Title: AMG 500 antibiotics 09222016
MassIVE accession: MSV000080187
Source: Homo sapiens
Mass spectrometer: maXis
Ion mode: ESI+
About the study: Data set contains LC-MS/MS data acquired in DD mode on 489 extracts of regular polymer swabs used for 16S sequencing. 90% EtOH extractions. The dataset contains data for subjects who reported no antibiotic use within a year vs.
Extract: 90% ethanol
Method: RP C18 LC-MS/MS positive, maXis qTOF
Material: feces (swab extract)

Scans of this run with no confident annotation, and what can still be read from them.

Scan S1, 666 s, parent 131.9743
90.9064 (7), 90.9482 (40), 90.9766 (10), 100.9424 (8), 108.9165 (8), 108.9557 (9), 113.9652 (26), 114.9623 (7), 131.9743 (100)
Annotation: Reads as inorganic or metal-containing ion. Confidence 0.80.

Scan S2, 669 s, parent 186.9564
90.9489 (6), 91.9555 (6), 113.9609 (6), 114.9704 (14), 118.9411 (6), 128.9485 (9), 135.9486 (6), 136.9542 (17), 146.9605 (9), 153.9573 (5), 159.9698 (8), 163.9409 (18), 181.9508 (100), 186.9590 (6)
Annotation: Reads as inorganic or metal-containing ion. Confidence 0.80.

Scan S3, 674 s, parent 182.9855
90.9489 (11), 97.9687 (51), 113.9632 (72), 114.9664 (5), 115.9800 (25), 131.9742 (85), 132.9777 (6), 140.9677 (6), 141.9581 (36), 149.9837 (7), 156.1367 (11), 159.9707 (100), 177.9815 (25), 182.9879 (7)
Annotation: Reads as inorganic or metal-containing ion. Confidence 0.80.

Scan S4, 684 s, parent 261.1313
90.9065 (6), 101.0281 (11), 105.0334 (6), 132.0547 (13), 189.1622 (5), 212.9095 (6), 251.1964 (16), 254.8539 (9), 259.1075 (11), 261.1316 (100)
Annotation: Best ion formula, uncertain: C10H22NaO6+. This ion alone may not settle the call.

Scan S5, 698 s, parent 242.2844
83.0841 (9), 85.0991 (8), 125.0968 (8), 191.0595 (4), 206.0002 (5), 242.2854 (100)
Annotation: Composition C16H36N+; not identified further.

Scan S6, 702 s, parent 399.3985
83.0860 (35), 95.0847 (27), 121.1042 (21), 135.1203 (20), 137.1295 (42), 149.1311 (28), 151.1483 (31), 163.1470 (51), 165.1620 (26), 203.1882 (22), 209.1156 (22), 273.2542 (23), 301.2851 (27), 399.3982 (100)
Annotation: Best ion formula, uncertain: C29H51+. Much of the strong signal is not assigned to this ion.

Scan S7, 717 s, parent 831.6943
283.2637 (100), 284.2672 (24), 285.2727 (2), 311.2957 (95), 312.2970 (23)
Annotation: Best ion formula, uncertain: C48H95O10+. This ion alone may not settle the call. Confidence 0.70.
Fragment ions: 283.2637 C18H35O2+; 311.2957 C20H39O2+

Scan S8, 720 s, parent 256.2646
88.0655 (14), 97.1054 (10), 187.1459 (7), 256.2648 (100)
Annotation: Best ion formula, uncertain: C16H34NO+.

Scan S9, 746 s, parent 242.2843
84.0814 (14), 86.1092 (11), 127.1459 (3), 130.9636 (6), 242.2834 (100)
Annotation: Composition C16H36N+; not identified further.

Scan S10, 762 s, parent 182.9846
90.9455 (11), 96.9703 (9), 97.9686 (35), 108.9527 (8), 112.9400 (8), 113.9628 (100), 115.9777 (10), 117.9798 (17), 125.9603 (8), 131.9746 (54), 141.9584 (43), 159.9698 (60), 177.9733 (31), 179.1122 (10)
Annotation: Reads as inorganic or metal-containing ion. Confidence 0.80.

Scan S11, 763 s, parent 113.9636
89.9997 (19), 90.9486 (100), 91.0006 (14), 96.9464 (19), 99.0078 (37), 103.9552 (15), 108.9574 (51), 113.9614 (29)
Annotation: Reads as inorganic or metal-containing ion. Confidence 0.80.

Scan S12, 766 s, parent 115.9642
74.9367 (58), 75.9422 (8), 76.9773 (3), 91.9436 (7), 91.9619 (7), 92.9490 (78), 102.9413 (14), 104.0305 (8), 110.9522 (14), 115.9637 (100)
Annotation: Reads as inorganic or metal-containing ion. Confidence 0.80.

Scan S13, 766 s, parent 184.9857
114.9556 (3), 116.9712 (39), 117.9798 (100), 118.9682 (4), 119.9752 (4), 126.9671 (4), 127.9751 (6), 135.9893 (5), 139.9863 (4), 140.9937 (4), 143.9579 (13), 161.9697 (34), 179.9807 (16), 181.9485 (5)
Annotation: Reads as inorganic or metal-containing ion. Confidence 0.80.

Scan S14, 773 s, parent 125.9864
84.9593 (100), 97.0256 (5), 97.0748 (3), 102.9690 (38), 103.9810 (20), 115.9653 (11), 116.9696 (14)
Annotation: Reads as inorganic or metal-containing ion. Confidence 0.80.

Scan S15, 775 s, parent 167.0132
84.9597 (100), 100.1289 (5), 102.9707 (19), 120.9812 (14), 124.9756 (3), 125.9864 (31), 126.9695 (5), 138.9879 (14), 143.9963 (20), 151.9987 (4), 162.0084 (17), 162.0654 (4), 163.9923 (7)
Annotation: Reads as inorganic or metal-containing ion. Confidence 0.80.
